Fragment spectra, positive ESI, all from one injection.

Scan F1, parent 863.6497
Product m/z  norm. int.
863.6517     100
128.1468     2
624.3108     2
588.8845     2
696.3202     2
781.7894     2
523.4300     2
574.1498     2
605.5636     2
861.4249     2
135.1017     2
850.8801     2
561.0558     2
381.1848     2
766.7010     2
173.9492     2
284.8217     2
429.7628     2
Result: Tentative composition C46H92N2O10P+. This ion alone may not settle the call. tR 12.6 min.

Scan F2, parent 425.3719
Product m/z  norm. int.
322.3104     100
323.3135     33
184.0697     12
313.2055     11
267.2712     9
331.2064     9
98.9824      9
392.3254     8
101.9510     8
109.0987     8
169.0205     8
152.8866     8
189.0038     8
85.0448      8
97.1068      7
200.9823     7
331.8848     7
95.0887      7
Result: Ion C25H49N2O3+, likely [M+H]+ of C25H48N2O3; structure open. Estimated probability 0.77. tR 8.9 min.
Candidates, with the chance of each: CCCCCCCCC=CCCCCCCCC(=O)NCCC[N+](C)(C)CC(=O)[O-] as [M+H]+: 0.30; CCCCCCCCC=CCCCCCCCC(=O)NCCC[N+](C)(C)CC(=O)O as [M]+: 0.09; none of these: 0.61
Assigned peaks: 322.3104 C21H40NO+

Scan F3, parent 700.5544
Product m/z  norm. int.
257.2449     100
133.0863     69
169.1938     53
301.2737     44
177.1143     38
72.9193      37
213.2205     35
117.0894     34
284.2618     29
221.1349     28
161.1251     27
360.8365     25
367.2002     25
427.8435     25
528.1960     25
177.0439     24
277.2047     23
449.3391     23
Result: Tentative composition C36H78NO11+. Some main peaks are unassigned, so the spectrum may be mixed. tR 10.9 min.

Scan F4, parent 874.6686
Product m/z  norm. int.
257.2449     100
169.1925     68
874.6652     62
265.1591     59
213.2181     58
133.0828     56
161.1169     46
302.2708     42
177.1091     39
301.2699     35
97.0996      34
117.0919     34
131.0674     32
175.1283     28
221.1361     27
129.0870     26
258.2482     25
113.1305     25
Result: By mass alone: 117.0919 C6H13O2+, 97.0996 C7H13+. tR 11.8 min.

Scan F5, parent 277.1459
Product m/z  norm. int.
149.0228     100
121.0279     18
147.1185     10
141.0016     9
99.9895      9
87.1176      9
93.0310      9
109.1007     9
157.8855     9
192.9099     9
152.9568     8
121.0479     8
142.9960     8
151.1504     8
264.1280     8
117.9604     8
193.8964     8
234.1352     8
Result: By mass alone: 109.1007 C8H13+, 87.1176 C6H15+. Ranked ion formulas (unconfirmed): C13H25O4S+ 0.08. tR 10.3 min.

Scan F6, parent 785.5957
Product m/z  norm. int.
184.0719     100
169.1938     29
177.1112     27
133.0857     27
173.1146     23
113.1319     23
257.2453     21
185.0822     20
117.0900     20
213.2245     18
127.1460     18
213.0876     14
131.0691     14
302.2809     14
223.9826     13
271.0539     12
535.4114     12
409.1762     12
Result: By mass alone: 169.1938 C12H25+, 113.1319 C8H17+. tR 11.1 min.

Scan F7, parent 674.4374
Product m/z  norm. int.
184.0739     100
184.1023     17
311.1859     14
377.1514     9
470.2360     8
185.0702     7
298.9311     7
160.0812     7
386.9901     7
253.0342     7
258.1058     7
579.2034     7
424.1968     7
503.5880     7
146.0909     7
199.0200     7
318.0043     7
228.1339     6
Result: Probably PS 29:1, C35H66NO10P, as [M+H-H2O]+. Estimated probability 0.76. tR 9.8 min.
Assigned peaks: 228.1339 C8H23NO4P+; 311.1859 C17H27O5+

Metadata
Source: Homo sapiens
MS platform: maXis
Study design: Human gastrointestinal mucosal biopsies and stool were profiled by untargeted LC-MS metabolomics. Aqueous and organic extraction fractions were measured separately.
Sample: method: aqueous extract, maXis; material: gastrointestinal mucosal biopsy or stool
Dataset: Human dataset
